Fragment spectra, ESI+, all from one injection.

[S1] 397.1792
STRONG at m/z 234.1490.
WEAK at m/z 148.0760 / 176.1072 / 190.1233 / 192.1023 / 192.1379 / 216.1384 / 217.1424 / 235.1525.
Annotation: Best ion formula, uncertain: C19H29N2O5S+. Likely class: Carboxylic acids and derivatives. RT 4.2 min.
Peak formulas, by exact mass: m/z 234.1490 C14H20NO2+; m/z 216.1384 C14H18NO+; m/z 192.1379 C12H18NO+; m/z 176.1072 C11H14NO+; m/z 148.0760 C9H10NO+

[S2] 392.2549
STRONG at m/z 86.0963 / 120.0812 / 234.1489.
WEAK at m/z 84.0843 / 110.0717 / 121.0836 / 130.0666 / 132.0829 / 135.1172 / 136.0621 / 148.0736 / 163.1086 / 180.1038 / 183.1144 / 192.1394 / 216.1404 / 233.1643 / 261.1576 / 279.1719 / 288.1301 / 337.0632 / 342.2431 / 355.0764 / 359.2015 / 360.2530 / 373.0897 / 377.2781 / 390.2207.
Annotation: [M+H]+ of C21H33N3O4; a weak lead is Phe-Leu-Ile, CCC(C)C(NC(=O)C(CC(C)C)NC(=O)C(N)Cc1ccccc1)C(=O)O or something close to it. Likely class: Polypeptides. RT 4.2 min.
Peak formulas, by exact mass: m/z 279.1719 C15H23N2O3+; m/z 234.1489 C14H20NO2+; m/z 233.1643 C14H21N2O+; m/z 192.1394 C12H18NO+; m/z 120.0812 C8H10N+; m/z 86.0963 C5H12N+

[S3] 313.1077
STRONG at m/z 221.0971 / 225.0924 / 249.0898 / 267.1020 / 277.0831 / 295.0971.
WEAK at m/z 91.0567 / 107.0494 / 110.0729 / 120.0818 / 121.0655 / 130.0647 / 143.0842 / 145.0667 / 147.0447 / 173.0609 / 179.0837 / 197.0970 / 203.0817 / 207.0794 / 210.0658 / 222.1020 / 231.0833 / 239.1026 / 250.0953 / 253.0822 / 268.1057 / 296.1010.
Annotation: Likely formula C18H16O5 ([M+H]+, ion C18H17O5+). This scan alone may not settle the call. RT 4.2 min.
Peak formulas, by exact mass: m/z 295.0971 C18H15O4+; m/z 267.1020 C17H15O3+; m/z 221.0971 C16H13O+; m/z 197.0970 C14H13O+; m/z 173.0609 C11H9O2+; m/z 147.0447 C9H7O2+; m/z 121.0655 C8H9O+; m/z 107.0494 C7H7O+

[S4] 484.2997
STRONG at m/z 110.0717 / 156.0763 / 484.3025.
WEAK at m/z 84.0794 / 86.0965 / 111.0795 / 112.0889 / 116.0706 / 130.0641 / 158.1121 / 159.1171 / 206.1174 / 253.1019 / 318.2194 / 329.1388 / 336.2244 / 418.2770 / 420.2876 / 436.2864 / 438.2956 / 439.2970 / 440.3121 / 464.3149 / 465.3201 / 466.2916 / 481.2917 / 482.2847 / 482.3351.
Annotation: Formula candidates: C28H42N3O2S+ (score 0.52, explains 65%). The first would be C28H41N3O2S as [M+H]+. If C28H42N3O2S+: fragments: 438.2956 C27H40N3S+, 418.2770 C25H40NO2S+, 318.2194 C18H28N3O2+, 206.1174 C12H16NO2+, 159.1171 C12H15+, 156.0763 C6H10N3O2+, 116.0706 C5H10NO2+, 110.0717 C5H8N3+, 86.0965 C5H12N+. Precursor loses CH2O2 to 438.2956. RT 4.3 min.

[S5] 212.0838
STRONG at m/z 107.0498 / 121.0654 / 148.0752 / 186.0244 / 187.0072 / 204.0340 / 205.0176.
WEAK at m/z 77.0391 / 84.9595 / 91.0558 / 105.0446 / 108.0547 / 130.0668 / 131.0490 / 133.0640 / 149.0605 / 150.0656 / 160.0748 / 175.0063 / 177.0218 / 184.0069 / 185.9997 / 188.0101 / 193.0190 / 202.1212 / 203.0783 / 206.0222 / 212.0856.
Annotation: Fragments with one fitting formula: 121.0654 C8H9O+, 107.0498 C7H7O+, 105.0446 C6H5N2+, 77.0391 C6H5+. RT 4.3 min.

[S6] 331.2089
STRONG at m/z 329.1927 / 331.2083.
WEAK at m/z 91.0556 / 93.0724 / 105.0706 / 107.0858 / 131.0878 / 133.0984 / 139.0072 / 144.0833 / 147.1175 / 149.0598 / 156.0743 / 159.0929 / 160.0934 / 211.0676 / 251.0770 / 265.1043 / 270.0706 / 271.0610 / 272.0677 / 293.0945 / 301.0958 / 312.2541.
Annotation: Fragments with one fitting formula: 147.1175 C11H15+, 107.0858 C8H11+, 105.0706 C8H9+. RT 4.4 min.

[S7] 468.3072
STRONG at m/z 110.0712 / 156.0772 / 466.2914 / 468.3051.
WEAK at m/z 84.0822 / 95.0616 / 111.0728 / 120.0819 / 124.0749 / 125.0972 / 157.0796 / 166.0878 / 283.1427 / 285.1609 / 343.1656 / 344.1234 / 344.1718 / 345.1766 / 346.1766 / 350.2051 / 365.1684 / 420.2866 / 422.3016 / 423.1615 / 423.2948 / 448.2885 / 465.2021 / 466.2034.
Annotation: Likely formula C24H41N3O6 ([M+H]+, ion C24H42N3O6+). This scan alone may not settle the call. RT 4.4 min.
Structure candidates for C24H41N3O6 [M+H]+, most likely first: CCCCCCCCC1OOC(CCCCCCCC(=O)NC(Cc2cnc[nH]2)C(=O)O)O1 (in silico), p=0.11; other, p=0.89
Peak formulas, by exact mass: m/z 468.3051 precursor; m/z 422.3016 C23H40N3O4+; m/z 420.2866 C23H38N3O4+; m/z 156.0772 C6H10N3O2+; m/z 125.0972 C8H13O+; m/z 120.0819 C8H10N+; m/z 110.0712 C5H8N3+

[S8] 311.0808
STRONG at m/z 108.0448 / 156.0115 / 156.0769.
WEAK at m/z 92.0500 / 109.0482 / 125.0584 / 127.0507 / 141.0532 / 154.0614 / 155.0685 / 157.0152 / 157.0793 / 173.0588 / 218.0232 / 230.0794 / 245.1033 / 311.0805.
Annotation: [M+H]+ of C12H14N4O4S, probably Sulfadimethoxine, COc1cc(NS(=O)(=O)c2ccc(N)cc2)nc(OC)n1. Likely class: Benzene and substituted derivatives. RT 4.5 min.
Structure candidates for C12H14N4O4S [M+H]+, most likely first: Sulfadimethoxine, COc1cc(NS(=O)(=O)c2ccc(N)cc2)nc(OC)n1, p=0.79; sulphamoprine, COc1cc(OC)nc(NS(=O)(=O)c2ccc(N)cc2)n1, p=0.09; Sulfadoxine, COc1ncnc(NS(=O)(=O)c2ccc(N)cc2)c1OC, p=0.05; other, p=0.07
Peak formulas, by exact mass: m/z 311.0805 precursor; m/z 245.1033 C12H13N4O2+; m/z 218.0232 C6H8N3O4S+ (piece *S(=O)(=O)Nc1cc(OC)nc(OC)n1); m/z 156.0769 C6H10N3O2+ (piece *Nc1cc(OC)nc(OC)n1); m/z 156.0115 C6H6NO2S+ (piece *S(=O)(=O)c1ccc(N)cc1); m/z 154.0614 C6H8N3O2+ (piece *Nc1cc(OC)nc(OC)n1); m/z 108.0448 C6H6NO+; m/z 92.0500 C6H6N+ (piece *c1ccc(N)cc1)

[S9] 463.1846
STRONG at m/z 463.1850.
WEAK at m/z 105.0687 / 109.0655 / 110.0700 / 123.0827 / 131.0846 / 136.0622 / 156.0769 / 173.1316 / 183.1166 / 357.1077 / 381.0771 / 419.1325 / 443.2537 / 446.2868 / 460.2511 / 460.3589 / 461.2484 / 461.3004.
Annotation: The ion is C24H28N2NaO6+. Another ion of the same compound would help confirm this. RT 4.6 min.

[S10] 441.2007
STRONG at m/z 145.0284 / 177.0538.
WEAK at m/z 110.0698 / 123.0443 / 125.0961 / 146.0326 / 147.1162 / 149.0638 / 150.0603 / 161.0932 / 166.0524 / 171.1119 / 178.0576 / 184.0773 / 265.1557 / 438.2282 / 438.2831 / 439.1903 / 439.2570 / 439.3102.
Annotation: [M+H]+ of C24H28N2O6, probably Diferuloyl putrescine, COc1cc(C=CC(=O)NCCCCNC(=O)C=Cc2ccc(O)c(OC)c2)ccc1O. Likely class: Cinnamic acids and derivatives. This scan alone may not settle the call. RT 4.6 min.
Structure candidates for C24H28N2O6 [M+H]+, most likely first: Diferuloyl putrescine, COc1cc(C=CC(=O)NCCCCNC(=O)C=Cc2ccc(O)c(OC)c2)ccc1O, p=0.73; other, p=0.27
Peak formulas, by exact mass: m/z 265.1557 C14H21N2O3+ (piece *NCCCCNC(=O)C=Cc1ccc(O)c(OC)c1); m/z 177.0538 C10H9O3+ feruloyl acylium; m/z 145.0284 C9H5O2+; m/z 123.0443 C7H7O2+ (piece *c1ccc(O)c(OC)c1)

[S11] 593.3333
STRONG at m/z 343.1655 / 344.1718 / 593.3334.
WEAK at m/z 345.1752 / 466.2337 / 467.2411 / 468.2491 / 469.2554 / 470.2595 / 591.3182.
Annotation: Likely formula C33H44N4O6 ([M+H]+, ion C33H45N4O6+). RT 4.6 min.

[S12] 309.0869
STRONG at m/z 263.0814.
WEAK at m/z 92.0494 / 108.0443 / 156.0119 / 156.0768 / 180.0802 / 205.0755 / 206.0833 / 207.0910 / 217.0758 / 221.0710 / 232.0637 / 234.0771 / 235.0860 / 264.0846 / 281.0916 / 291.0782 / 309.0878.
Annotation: [M+H]+ of C17H12N2O4, probably Flazin, O=C(O)c1cc2c([nH]c3ccccc32)c(-c2ccc(CO)o2)n1. Likely class: Harmala alkaloids. RT 4.6 min.
Structure candidates for C17H12N2O4 [M+H]+, most likely first: Flazin, O=C(O)c1cc2c([nH]c3ccccc32)c(-c2ccc(CO)o2)n1, p=0.81; other, p=0.19
Peak formulas, by exact mass: m/z 309.0878 precursor; m/z 281.0916 C16H13N2O3+; m/z 263.0814 C16H11N2O2+; m/z 235.0860 C15H11N2O+; m/z 207.0910 C14H11N2+; m/z 206.0833 C14H10N2+•; m/z 205.0755 C14H9N2+; m/z 108.0443 C6H6NO+

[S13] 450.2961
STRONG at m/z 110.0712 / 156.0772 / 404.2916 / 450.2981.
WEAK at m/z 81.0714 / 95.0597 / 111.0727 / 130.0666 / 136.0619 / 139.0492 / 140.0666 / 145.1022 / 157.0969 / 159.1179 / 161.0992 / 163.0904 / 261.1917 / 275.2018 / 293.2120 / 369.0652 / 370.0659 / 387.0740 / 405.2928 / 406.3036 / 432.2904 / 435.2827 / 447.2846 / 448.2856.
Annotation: Likely formula C24H39N3O5 ([M+H]+, ion C24H40N3O5+). Likely class: Carboxylic acids and derivatives. RT 4.7 min.
Peak formulas, by exact mass: m/z 450.2981 precursor; m/z 404.2916 C23H38N3O3+; m/z 293.2120 C18H29O3+; m/z 275.2018 C18H27O2+; m/z 159.1179 C12H15+; m/z 157.0969 C7H13N2O2+; m/z 156.0772 C6H10N3O2+; m/z 145.1022 C11H13+; m/z 110.0712 C5H8N3+; m/z 95.0597 C5H7N2+

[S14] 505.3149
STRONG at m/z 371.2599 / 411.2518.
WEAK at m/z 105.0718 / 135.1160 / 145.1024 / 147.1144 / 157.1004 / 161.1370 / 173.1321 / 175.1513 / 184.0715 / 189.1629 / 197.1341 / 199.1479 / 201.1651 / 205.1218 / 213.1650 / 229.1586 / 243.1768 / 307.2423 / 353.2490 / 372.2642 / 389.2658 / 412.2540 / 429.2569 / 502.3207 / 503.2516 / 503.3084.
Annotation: Fragments with one fitting formula: 173.1321 C13H17+. RT 4.9 min.

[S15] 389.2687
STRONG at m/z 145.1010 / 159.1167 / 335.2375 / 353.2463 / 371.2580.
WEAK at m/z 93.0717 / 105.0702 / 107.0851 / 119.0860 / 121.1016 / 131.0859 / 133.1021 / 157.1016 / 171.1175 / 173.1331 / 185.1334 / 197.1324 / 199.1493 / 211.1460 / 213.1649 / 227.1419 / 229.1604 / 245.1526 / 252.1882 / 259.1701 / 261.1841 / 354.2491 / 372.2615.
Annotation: The ion is C24H37O4+. Likely class: Steroids and steroid derivatives. RT 5.0 min.
Peak formulas, by exact mass: m/z 371.2580 C24H35O3+; m/z 335.2375 C24H31O+; m/z 261.1841 C17H25O2+; m/z 259.1701 C17H23O2+; m/z 252.1882 C19H24+•; m/z 213.1649 C16H21+; m/z 199.1493 C15H19+; m/z 197.1324 C15H17+; m/z 185.1334 C14H17+; m/z 173.1331 C13H17+; m/z 171.1175 C13H15+; m/z 159.1167 C12H15+; m/z 157.1016 C12H13+; m/z 145.1010 C11H13+; m/z 133.1021 C10H13+; m/z 131.0859 C10H11+; m/z 121.1016 C9H13+; m/z 119.0860 C9H11+; m/z 107.0851 C8H11+; m/z 105.0702 C8H9+

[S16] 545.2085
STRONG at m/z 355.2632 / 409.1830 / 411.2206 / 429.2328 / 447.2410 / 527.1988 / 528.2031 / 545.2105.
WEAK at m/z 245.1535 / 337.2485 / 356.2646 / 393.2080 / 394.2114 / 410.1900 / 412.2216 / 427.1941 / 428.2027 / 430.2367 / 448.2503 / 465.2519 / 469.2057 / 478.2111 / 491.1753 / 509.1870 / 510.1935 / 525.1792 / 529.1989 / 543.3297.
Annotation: Precursor loses H2O to 527.1988, 2 H2O to 509.1870, SO3 to 465.2519. RT 5.0 min.

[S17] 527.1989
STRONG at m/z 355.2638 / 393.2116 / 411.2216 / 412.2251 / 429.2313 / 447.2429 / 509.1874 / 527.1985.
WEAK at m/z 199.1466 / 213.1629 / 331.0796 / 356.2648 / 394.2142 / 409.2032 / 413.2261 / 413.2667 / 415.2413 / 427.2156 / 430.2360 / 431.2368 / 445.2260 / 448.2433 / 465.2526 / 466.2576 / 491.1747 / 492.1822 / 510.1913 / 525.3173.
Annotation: Formula candidates: C23H35N4O6S2+ (score 0.09, explains 76%). Precursor loses H2O to 509.1874, SO3 to 447.2429. RT 5.0 min.

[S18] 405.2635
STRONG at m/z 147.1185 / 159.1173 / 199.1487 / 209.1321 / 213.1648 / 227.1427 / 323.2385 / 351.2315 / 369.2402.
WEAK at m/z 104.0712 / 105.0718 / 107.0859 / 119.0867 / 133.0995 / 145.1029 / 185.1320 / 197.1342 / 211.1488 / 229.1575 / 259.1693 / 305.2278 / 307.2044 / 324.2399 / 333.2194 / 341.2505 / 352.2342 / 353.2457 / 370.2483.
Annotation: [M+H]+ of C24H36O5; probably 3a-7,12-diketo-cholanic-acid, CC(CCC(=O)O)C1CCC2C3C(=O)CC4CC(O)CCC4(C)C3CC(=O)C12C or a near isomer. Likely class: Steroids and steroid derivatives. This scan alone may not settle the call. RT 5.1 min.
Structure candidates for C24H36O5 [M+H]+, most likely first: 3a-7,12-diketo-cholanic-acid, CC(CCC(=O)O)C1CCC2C3C(=O)CC4CC(O)CCC4(C)C3CC(=O)C12C, p=0.41; CC(CCC(=O)O)C1CC(=O)C2=C3CCC4CC(O)CCC4(C)C3CC(O)C21C, p=0.05; CC12CCC(O)CC1CC(=O)C1(C)C2CC(=O)C2(C)C(CCCC(=O)O)CCC21, p=0.04; 3alpha-Hydroxy-11,12-dioxo-5beta-cholan-24-oic Acid, CC(CCC(=O)O)C1CCC2C3CCC4CC(O)CCC4(C)C3C(=O)C(=O)C12C, p=0.04; 2beta,3beta-Dihydroxy-6-oxo-5alpha-chol-7-en-24-oic acid, CC(CCC(=O)O)C1CCC2C3=CC(=O)C4CC(O)C(O)CC4(C)C3CCC21C, p=0.03; other, p=0.43
Peak formulas, by exact mass: m/z 351.2315 C24H31O2+; m/z 323.2385 C23H31O+; m/z 305.2278 C23H29+; m/z 259.1693 C17H23O2+; m/z 227.1427 C16H19O+; m/z 213.1648 C16H21+; m/z 211.1488 C16H19+; m/z 209.1321 C16H17+; m/z 199.1487 C15H19+; m/z 185.1320 C14H17+; m/z 159.1173 C12H15+; m/z 107.0859 C8H11+

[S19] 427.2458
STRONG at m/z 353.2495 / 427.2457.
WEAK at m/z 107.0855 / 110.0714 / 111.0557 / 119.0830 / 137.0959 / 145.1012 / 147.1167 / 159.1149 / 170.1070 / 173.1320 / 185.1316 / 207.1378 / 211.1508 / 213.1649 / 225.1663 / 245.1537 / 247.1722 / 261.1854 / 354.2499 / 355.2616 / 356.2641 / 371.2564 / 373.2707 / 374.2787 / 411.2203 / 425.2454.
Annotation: Best ion formula, uncertain: C24H36NaO5+. RT 5.1 min.
Peak formulas, by exact mass: m/z 427.2457 precursor; m/z 371.2564 C22H36NaO3+; m/z 355.2616 C22H36NaO2+; m/z 261.1854 C17H25O2+; m/z 245.1537 C16H21O2+; m/z 213.1649 C16H21+; m/z 207.1378 C13H19O2+; m/z 173.1320 C13H17+; m/z 147.1167 C11H15+; m/z 145.1012 C11H13+; m/z 137.0959 C9H13O+; m/z 107.0855 C8H11+

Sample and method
Sample origin: Mus musculus
Instrument: maXis
Preparation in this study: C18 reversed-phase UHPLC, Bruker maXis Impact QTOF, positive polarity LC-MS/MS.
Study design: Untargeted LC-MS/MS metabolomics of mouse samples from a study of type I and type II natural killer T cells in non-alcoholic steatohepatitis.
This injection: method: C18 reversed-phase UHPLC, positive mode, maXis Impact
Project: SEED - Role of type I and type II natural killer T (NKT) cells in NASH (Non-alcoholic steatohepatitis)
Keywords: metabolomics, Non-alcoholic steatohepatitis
